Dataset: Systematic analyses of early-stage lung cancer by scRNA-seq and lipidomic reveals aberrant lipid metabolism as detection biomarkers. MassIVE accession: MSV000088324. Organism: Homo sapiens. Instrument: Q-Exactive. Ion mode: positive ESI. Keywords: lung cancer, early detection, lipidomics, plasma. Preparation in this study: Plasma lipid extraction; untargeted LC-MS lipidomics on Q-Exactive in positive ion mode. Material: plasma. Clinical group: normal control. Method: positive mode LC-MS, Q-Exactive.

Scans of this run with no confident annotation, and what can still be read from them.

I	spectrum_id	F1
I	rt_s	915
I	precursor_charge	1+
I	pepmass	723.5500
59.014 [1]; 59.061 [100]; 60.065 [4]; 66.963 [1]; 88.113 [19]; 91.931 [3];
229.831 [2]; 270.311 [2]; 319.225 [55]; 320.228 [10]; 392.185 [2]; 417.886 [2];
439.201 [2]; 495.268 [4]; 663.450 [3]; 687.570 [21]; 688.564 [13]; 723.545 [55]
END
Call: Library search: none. No formula scored well. By mass alone: 88.113 C5H14N+, 59.061 C2H7N2+.

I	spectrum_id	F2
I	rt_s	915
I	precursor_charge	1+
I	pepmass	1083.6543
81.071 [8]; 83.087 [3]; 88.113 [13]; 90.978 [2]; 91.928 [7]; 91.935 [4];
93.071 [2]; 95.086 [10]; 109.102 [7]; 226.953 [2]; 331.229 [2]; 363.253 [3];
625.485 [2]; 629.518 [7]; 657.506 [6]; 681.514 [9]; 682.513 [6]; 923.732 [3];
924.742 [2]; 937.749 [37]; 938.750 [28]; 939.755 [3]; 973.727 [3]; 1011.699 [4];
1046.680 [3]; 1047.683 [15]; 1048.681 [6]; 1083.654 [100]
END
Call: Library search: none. No formula scored well. Losses from the precursor: HCl to 1047.683. By mass alone: 109.102 C8H13+, 95.086 C7H11+, 93.071 C7H9+, 88.113 C5H14N+, 83.087 C6H11+, 81.071 C6H9+.

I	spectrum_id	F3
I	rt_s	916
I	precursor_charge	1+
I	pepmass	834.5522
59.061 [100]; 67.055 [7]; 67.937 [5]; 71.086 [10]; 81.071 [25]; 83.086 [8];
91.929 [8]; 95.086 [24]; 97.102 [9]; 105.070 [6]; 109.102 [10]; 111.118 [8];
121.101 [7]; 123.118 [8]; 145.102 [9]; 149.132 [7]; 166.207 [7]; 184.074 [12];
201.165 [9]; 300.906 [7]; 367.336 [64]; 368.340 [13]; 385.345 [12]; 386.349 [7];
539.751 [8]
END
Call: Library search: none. No formula scored well. By mass alone: 145.102 C11H13+, 123.118 C9H15+, 121.101 C9H13+, 111.118 C8H15+, 109.102 C8H13+, 105.070 C8H9+, 97.102 C7H13+, 95.086 C7H11+, 83.086 C6H11+, 81.071 C6H9+, 71.086 C5H11+, 67.055 C5H7+, 59.061 C2H7N2+.

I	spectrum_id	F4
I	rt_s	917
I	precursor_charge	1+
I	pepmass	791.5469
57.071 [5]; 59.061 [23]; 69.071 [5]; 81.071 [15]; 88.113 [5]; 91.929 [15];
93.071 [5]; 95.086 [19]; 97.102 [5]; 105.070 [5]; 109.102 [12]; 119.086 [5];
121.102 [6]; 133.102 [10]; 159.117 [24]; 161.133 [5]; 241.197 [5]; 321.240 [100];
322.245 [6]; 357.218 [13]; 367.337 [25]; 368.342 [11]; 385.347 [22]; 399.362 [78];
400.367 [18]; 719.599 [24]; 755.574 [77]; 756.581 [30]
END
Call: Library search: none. No formula scored well. Losses from the precursor: HCl to 755.574. By mass alone: 161.133 C12H17+, 133.102 C10H13+, 121.102 C9H13+, 109.102 C8H13+, 105.070 C8H9+, 95.086 C7H11+, 93.071 C7H9+, 88.113 C5H14N+, 81.071 C6H9+, 69.071 C5H9+, 59.061 C2H7N2+.

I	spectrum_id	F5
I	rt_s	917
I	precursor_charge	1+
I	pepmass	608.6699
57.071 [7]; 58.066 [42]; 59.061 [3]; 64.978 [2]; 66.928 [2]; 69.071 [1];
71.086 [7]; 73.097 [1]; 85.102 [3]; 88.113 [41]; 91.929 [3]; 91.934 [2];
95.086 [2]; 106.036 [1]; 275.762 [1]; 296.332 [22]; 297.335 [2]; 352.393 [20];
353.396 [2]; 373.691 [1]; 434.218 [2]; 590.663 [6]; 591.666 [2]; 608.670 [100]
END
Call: Ion C41H86NO+, likely [M]+ of C41H86NO; structure open.
Ranked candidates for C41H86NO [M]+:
CCCCCCCCCCCCCCCCCCCCCC[N+](C)(O)CCCCCCCCCCCCCCCCCC (in silico) (12%)
CCCCCCCCCCCCCCCCCC[N+](C)(CCCC)CC(O)CCCCCCCCCCCCCCCC (in silico) (5%)
none of these (83%)
Peaks:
57.071 = C4H9+
58.066 = C3H8N+
71.086 = C5H11+
85.102 = C6H13+
88.113 = C5H14N+
95.086 = C7H11+
296.332 = C20H42N+
352.393 = C24H50N+
590.663 = C41H84N+ (H2O lost)
608.670 = C41H86NO+ precursor

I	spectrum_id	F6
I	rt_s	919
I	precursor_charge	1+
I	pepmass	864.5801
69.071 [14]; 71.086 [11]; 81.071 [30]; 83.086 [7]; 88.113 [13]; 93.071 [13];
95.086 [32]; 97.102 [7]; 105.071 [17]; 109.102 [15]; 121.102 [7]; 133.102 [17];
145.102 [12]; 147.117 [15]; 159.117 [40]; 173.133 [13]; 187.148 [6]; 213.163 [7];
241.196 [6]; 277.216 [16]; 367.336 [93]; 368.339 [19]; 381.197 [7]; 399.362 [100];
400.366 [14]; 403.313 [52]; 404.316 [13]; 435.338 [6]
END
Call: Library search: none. No formula scored well. By mass alone: 173.133 C13H17+, 145.102 C11H13+, 133.102 C10H13+, 121.102 C9H13+, 109.102 C8H13+, 105.071 C8H9+, 97.102 C7H13+, 95.086 C7H11+, 93.071 C7H9+, 88.113 C5H14N+, 83.086 C6H11+, 81.071 C6H9+, 71.086 C5H11+, 69.071 C5H9+.

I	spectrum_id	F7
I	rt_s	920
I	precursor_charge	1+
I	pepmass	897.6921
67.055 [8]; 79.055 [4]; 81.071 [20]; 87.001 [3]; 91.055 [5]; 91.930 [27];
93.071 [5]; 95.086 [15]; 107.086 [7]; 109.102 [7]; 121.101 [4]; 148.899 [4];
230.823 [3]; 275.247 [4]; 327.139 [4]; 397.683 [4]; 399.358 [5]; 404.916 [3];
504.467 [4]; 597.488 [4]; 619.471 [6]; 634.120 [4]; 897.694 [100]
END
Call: Ion formula probably C57H94NaO6+.
Peaks:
67.055 = C5H7+
79.055 = C6H7+
81.071 = C6H9+
91.055 = C7H7+
93.071 = C7H9+
95.086 = C7H11+
107.086 = C8H11+
109.102 = C8H13+
121.101 = C9H13+
897.694 = C57H94NaO6+ precursor

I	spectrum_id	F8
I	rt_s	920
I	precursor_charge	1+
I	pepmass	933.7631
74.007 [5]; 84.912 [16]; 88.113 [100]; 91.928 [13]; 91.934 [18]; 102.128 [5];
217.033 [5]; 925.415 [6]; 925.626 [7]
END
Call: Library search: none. No formula scored well. By mass alone: 102.128 C6H16N+, 88.113 C5H14N+.

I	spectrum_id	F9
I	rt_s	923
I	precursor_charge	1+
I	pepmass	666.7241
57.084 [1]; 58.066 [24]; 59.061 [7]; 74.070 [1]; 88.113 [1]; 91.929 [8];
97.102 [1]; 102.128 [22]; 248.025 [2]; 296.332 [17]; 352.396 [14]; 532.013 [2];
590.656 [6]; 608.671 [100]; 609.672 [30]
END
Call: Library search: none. Formula candidates: C43H92N3O+ (79% of fragment height). By mass alone: 102.128 C6H16N+, 59.061 C2H7N2+, 58.066 C3H8N+.

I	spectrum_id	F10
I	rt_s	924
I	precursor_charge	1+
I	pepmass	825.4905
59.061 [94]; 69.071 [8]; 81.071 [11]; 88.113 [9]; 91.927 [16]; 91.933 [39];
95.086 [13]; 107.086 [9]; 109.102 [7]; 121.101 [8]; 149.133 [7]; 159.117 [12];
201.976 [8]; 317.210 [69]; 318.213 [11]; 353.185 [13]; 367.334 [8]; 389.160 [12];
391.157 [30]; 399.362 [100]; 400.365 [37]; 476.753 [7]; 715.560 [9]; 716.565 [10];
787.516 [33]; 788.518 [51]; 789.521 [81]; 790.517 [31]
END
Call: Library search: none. No formula scored well. Losses from the precursor: HCl to 789.521. By mass alone: 149.133 C11H17+, 121.101 C9H13+, 109.102 C8H13+, 107.086 C8H11+, 95.086 C7H11+, 88.113 C5H14N+, 81.071 C6H9+, 69.071 C5H9+, 59.061 C2H7N2+.

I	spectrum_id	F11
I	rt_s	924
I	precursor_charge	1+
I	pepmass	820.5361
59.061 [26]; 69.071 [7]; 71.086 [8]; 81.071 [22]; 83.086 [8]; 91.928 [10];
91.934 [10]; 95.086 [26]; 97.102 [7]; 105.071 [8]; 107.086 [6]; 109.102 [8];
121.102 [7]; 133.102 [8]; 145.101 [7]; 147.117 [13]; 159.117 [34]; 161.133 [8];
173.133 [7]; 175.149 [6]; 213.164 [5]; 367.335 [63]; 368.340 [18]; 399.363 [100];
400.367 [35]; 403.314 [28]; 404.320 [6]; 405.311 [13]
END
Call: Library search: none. No formula scored well. By mass alone: 161.133 C12H17+, 147.117 C11H15+, 145.101 C11H13+, 133.102 C10H13+, 121.102 C9H13+, 109.102 C8H13+, 107.086 C8H11+, 105.071 C8H9+, 97.102 C7H13+, 95.086 C7H11+, 83.086 C6H11+, 81.071 C6H9+, 71.086 C5H11+, 69.071 C5H9+, 59.061 C2H7N2+.

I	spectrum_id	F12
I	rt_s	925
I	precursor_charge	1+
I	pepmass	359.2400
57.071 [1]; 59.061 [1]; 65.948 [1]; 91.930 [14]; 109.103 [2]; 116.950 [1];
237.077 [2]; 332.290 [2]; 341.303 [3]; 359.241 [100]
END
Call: Ion formula C17H36NaO6+; adduct and structure open. Another ion of the same compound would help confirm this.

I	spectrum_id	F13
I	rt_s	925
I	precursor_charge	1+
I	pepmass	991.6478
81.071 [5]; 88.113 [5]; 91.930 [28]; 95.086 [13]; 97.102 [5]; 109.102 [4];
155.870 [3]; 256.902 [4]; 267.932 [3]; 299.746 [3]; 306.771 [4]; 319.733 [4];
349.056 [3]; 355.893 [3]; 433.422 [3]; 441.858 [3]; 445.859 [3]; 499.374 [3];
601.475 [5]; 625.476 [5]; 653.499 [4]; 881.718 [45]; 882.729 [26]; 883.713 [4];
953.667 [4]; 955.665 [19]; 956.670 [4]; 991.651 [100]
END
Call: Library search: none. No formula scored well. By mass alone: 109.102 C8H13+, 97.102 C7H13+, 95.086 C7H11+, 88.113 C5H14N+, 81.071 C6H9+.

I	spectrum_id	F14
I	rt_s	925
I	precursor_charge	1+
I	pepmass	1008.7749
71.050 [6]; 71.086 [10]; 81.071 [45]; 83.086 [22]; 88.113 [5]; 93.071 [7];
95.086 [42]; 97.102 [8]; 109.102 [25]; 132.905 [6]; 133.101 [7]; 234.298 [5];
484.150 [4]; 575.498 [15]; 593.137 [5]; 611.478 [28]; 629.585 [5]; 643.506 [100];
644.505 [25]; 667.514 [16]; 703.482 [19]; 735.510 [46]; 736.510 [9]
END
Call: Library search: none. No formula scored well. By mass alone: 109.102 C8H13+, 97.102 C7H13+, 95.086 C7H11+, 93.071 C7H9+, 83.086 C6H11+, 81.071 C6H9+, 71.086 C5H11+.

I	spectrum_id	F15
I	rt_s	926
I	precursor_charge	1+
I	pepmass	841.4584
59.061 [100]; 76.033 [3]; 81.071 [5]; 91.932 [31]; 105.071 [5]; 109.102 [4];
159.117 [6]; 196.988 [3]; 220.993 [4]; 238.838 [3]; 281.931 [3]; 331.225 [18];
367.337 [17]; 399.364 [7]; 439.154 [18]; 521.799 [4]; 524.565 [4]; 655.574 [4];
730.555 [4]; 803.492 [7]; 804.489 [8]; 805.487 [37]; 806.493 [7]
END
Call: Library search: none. No formula scored well. Losses from the precursor: HCl to 805.487. By mass alone: 159.117 C12H15+, 59.061 C2H7N2+.

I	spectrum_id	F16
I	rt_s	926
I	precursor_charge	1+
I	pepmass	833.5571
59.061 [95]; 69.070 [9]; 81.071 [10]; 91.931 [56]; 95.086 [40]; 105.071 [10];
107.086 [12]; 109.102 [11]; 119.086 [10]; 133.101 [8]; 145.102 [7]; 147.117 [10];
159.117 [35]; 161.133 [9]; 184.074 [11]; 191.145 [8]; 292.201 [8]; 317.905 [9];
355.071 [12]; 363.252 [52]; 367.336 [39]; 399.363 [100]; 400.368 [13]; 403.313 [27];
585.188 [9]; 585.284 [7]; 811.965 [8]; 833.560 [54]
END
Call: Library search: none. No formula scored well. By mass alone: 161.133 C12H17+, 145.102 C11H13+, 133.101 C10H13+, 119.086 C9H11+, 109.102 C8H13+, 107.086 C8H11+, 105.071 C8H9+, 95.086 C7H11+, 81.071 C6H9+, 69.070 C5H9+, 59.061 C2H7N2+.

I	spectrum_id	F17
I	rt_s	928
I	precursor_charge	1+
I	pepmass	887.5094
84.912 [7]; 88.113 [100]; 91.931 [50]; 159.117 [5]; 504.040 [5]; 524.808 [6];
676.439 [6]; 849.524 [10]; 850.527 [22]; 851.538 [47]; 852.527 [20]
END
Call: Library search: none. No formula scored well. Losses from the precursor: HCl to 851.538. By mass alone: 88.113 C5H14N+.

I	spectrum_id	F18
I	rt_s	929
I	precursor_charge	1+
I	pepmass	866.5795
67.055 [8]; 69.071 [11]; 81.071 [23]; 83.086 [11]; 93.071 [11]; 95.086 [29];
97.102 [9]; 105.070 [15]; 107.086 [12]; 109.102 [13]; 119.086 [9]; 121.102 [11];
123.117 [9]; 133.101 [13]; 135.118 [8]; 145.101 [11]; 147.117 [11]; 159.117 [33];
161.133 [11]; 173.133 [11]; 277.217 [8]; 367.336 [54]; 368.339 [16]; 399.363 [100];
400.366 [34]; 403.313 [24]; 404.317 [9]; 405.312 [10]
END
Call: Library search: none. No formula scored well. By mass alone: 147.117 C11H15+, 145.101 C11H13+, 135.118 C10H15+, 133.101 C10H13+, 123.117 C9H15+, 121.102 C9H13+, 119.086 C9H11+, 109.102 C8H13+, 107.086 C8H11+, 105.070 C8H9+, 97.102 C7H13+, 95.086 C7H11+, 93.071 C7H9+, 83.086 C6H11+, 81.071 C6H9+, 69.071 C5H9+, 67.055 C5H7+.

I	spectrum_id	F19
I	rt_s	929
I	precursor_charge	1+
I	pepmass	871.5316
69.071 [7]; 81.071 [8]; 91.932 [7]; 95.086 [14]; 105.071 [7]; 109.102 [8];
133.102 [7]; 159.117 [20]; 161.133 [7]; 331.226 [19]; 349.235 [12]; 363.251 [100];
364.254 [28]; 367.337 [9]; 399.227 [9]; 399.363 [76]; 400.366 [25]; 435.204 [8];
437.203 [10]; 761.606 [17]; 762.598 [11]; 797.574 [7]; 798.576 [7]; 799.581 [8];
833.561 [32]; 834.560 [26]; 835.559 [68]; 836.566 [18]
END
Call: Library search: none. No formula scored well. Losses from the precursor: HCl to 835.559. By mass alone: 161.133 C12H17+, 159.117 C12H15+, 133.102 C10H13+, 109.102 C8H13+, 105.071 C8H9+, 95.086 C7H11+, 81.071 C6H9+, 69.071 C5H9+.
